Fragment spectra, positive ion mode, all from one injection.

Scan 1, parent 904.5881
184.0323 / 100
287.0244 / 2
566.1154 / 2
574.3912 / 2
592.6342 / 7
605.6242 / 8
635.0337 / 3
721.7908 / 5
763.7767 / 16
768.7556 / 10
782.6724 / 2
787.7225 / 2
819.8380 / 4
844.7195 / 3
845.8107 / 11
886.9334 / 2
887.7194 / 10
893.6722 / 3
Best ion formula, uncertain: C47H87NO13P+. This scan alone may not settle the call. Observed at 58.0 min.

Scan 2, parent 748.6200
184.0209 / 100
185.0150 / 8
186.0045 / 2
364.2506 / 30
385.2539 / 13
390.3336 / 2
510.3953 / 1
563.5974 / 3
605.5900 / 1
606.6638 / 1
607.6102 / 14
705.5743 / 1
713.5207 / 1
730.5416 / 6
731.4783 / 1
Best ion formula, uncertain: C42H87NO7P+. This scan alone may not settle the call. Some main peaks are unassigned, so the spectrum may be mixed. Observed at 58.8 min.

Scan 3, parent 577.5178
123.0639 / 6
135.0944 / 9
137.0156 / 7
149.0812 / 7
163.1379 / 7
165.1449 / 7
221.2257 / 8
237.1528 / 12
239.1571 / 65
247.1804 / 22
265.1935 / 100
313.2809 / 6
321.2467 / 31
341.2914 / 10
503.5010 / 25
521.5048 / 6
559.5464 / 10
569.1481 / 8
Composition C37H69O4+; not identified further. This scan alone may not settle the call. Observed at 57.9 min.

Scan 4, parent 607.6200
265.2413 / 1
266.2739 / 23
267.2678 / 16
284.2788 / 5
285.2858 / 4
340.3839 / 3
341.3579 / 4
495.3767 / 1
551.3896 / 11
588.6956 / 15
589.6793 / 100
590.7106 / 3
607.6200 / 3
Best ion formula, uncertain: C40H80NO2+. The selected precursor is its M+1 isotope peak. Observed at 58.0 min.

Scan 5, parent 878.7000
183.9996 / 50 = C3H7NO6P+
566.6162 / 1
577.5938 / 2
579.6865 / 2
592.5086 / 2
605.6440 / 1
695.6974 / 1
737.7036 / 100
738.7760 / 1
796.7343 / 1
818.7000 / 1
819.6924 / 2
Best ion formula, uncertain: C52H97NO7P+. This scan alone may not settle the call. Observed at 58.4 min.

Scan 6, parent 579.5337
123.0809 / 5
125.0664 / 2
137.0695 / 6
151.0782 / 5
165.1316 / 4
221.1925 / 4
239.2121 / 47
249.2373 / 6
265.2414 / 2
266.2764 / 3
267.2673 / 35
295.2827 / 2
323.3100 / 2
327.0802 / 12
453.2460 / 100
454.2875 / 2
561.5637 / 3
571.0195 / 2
Composition C37H71O4+; not identified further. This scan alone may not settle the call. Observed at 57.1 min.

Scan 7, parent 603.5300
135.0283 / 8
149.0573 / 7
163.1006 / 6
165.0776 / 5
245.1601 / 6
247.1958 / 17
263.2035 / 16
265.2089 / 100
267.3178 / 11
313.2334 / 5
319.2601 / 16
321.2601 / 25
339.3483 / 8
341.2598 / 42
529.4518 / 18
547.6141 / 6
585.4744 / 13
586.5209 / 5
Composition C39H71O4+; not identified further. This scan alone may not settle the call. Observed at 58.8 min.

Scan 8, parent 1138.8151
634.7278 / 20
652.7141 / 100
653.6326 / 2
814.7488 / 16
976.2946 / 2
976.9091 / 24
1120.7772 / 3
Best ion formula, uncertain: C60H116NO18+. This scan alone may not settle the call. Observed at 56.8 min.

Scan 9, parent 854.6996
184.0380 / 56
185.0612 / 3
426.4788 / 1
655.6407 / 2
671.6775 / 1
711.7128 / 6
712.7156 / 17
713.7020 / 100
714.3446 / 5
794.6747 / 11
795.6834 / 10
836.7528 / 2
Best ion formula, uncertain: C50H97NO7P+. This scan alone may not settle the call. Observed at 58.6 min.

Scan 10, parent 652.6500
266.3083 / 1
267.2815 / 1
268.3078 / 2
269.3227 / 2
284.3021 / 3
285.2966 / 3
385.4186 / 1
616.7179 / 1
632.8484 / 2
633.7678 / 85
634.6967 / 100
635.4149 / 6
Composition C42H84NO3+; not identified further. The selected precursor is its M+2 isotope peak. Observed at 58.6 min.

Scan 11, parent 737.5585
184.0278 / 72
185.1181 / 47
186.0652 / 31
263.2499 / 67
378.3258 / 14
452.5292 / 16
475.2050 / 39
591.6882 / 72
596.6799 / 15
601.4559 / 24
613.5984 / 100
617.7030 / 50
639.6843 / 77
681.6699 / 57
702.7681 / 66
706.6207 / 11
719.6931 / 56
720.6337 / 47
Best ion formula, uncertain: C42H78N2O6P+. This scan alone may not settle the call. Observed at 57.2 min.

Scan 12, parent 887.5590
269.2639 / 2
282.9627 / 41
283.9383 / 2
287.2931 / 2
341.3248 / 7
343.1862 / 5
502.4409 / 2
503.4488 / 4
603.3590 / 4
605.5960 / 21
627.5726 / 100 = C42H75O3+
628.6228 / 3
645.6752 / 5
770.5693 / 2
804.2411 / 1
828.6823 / 2
869.6788 / 13
870.7657 / 3
Ion C45H85NaO13P+, likely [M+Na]+ of C45H85O13P; structure open. Likely class: Glycerophospholipids. This scan alone may not settle the call. Observed at 58.3 min.

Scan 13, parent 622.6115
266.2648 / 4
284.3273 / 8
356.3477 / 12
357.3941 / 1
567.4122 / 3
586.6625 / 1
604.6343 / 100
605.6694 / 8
Composition C40H80NO3+; not identified further. This scan alone may not settle the call. Observed at 58.1 min.

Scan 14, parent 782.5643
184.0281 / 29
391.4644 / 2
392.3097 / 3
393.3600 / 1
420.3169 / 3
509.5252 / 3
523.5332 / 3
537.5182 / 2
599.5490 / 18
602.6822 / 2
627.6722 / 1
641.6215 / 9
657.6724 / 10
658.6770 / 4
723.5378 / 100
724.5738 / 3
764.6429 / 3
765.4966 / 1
Composition C42H82NNaO8P+; not identified further. This scan alone may not settle the call. Observed at 59.0 min.

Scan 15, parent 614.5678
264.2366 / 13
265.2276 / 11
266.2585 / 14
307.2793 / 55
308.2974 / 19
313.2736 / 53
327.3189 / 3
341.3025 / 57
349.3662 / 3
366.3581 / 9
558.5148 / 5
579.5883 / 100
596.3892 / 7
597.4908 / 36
Best ion formula, uncertain: C37H76NO5+. This scan alone may not settle the call. Observed at 57.2 min.

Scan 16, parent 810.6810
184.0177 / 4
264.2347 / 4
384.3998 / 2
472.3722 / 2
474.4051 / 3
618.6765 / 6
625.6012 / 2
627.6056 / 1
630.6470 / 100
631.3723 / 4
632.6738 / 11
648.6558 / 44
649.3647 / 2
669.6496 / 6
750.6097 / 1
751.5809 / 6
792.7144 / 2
Best ion formula, uncertain: C48H92NO8+. This scan alone may not settle the call. Observed at 56.8 min.

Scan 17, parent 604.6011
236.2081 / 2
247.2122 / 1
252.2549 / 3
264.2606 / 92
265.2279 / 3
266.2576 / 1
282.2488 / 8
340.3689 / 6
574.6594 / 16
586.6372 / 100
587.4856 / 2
Best ion formula, uncertain: C40H78NO2+. This scan alone may not settle the call. Some main peaks are unassigned, so the spectrum may be mixed. Observed at 58.0 min.

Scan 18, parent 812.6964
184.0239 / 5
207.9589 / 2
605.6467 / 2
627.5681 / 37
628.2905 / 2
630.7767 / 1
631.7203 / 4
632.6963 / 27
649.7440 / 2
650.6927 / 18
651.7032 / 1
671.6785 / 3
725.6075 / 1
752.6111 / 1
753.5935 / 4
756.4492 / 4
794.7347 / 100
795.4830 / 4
Composition C48H94NO8+; not identified further. This scan alone may not settle the call. Some main peaks are unassigned, so the spectrum may be mixed. Observed at 58.1 min.

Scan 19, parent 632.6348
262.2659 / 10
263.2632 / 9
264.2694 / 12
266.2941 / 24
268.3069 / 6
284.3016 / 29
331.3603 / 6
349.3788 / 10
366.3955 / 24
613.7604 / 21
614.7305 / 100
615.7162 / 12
Best ion formula, uncertain: C42H82NO2+. This scan alone may not settle the call. Observed at 58.5 min.

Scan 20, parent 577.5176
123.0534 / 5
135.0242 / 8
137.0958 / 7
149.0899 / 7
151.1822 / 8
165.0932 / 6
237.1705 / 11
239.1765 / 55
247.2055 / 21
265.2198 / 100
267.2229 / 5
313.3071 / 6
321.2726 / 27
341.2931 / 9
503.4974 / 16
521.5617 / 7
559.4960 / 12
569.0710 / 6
Composition C37H69O4+; not identified further. This scan alone may not settle the call. Some main peaks are unassigned, so the spectrum may be mixed. Observed at 58.9 min.

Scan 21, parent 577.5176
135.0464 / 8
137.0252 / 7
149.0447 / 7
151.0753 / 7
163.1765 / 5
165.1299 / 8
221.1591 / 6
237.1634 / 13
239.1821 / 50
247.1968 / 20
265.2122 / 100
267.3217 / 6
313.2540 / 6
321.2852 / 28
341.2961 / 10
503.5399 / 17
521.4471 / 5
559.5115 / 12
Composition C37H69O4+; not identified further. This scan alone may not settle the call. Some main peaks are unassigned, so the spectrum may be mixed. Observed at 56.8 min.

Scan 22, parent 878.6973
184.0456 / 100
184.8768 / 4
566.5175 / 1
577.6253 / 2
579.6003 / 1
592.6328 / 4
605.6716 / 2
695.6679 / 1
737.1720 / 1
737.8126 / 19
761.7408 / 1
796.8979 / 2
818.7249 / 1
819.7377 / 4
Best ion formula, uncertain: C52H97NO7P+. This scan alone may not settle the call. Observed at 57.4 min.

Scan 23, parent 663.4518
95.0855 / 100 = C7H11+
96.0887 / 21
97.1011 / 66 = C7H13+
109.1010 / 70 = C8H13+
110.1045 / 16
111.1167 / 32 = C8H15+
121.1011 / 35 = C9H13+
123.1166 / 29 = C9H15+
135.1166 / 37 = C10H15+
137.1321 / 16 = C10H17+
149.1321 / 17 = C11H17+
265.2526 / 17 = C18H33O+
266.2551 / 17
368.3878 / 23
495.2642 / 38 = C30H40O4P+
551.3276 / 100 = C34H48O4P+
607.3895 / 76 = C38H56O4P+ (C4H8 lost)
663.4561 / 18 = C42H64O4P+ (precursor)
Best ion formula, uncertain: C42H64O4P+. Observed at 58.3 min.
Possible structures for C42H63O4P [M+H]+ (probability): Tris(2,4-di-tert-butylphenyl)phosphate, CC(C)(C)c1ccc(OP(=O)(Oc2ccc(C(C)(C)C)cc2C(C)(C)C)Oc2ccc(C(C)(C)C)cc2C(C)(C)C)c(C(C)(C)C)c1 (0.23) | other (0.77)

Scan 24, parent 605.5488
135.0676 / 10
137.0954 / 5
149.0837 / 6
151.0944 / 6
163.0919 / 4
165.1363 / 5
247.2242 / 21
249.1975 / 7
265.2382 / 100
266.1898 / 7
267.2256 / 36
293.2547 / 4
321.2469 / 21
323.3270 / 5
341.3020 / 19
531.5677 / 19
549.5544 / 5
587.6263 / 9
Composition C39H73O4+; not identified further. This scan alone may not settle the call. Some main peaks are unassigned, so the spectrum may be mixed. Observed at 57.4 min.

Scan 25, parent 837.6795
95.0858 / 1
124.9998 / 1
146.9814 / 35 = C2H5NaO4P+
149.0448 / 3
184.0729 / 28
185.0767 / 2
264.2697 / 1
287.0043 / 1
292.3008 / 1
301.0603 / 1
356.0693 / 1
392.3880 / 3
614.6225 / 7
632.6324 / 2
654.6141 / 100 = C42H81NNaO2+
778.6064 / 3
837.6846 / 7 = C47H95N2NaO6P+ (precursor)
Likely the lipid SM 42:1;O2 (C47H95N2O6P, [M+Na]+). Observed at 57.9 min.

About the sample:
Species: Homo sapiens
MS platform: LTQ Orbitrap Velos
Preparation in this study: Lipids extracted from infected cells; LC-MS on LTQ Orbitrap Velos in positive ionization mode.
Time: 48 h post-infection
Method: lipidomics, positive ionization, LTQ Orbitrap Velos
Material: cells
Treatment: icSARS-CoV infection
Strain: 2B4
Dose: MOI 5
Dataset: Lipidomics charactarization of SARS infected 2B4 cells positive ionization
Tags: proteomics
